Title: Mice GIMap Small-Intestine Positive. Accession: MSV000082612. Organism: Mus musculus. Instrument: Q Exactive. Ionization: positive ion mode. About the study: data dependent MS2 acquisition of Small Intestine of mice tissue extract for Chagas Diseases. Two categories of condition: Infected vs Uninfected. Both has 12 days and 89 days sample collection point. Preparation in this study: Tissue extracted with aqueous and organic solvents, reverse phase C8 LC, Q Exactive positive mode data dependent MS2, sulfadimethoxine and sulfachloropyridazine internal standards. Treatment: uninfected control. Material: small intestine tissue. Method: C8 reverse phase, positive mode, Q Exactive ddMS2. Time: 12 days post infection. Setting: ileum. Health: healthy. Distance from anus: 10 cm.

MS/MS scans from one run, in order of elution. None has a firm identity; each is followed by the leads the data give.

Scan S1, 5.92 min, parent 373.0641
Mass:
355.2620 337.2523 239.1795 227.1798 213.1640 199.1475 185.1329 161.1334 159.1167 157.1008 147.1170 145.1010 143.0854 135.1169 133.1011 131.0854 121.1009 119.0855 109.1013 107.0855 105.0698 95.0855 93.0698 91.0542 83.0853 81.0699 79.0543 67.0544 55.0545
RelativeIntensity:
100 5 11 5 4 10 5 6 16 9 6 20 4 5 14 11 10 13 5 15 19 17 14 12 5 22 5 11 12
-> Small ions: 159.1167 C12H15+, 145.1010 C11H13+, 105.0698 C8H9+, 95.0855 C7H11+, 81.0699 C6H9+.

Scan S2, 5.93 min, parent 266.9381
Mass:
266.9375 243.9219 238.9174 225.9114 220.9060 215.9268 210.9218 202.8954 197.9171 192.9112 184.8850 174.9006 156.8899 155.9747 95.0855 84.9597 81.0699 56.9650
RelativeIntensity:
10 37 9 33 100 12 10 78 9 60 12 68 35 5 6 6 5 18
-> Reads as inorganic or metal-containing ion. Estimated probability 0.80.

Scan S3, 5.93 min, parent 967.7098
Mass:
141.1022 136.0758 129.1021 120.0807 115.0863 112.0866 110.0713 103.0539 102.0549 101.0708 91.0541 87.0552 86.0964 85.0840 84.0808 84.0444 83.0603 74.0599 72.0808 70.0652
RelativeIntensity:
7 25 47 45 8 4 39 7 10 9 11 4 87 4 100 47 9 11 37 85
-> Small ions: 129.1021 C6H13N2O+, 86.0964 C5H12N+, 84.0808 C5H10N+, 84.0444 C4H6NO+, 70.0652 C4H8N+. Possible markers: 86.0964 (leucine or isoleucine immonium), 84.0808 (lysine or pipecolate immonium), 84.0444 (glutamate or glutamine fragment).
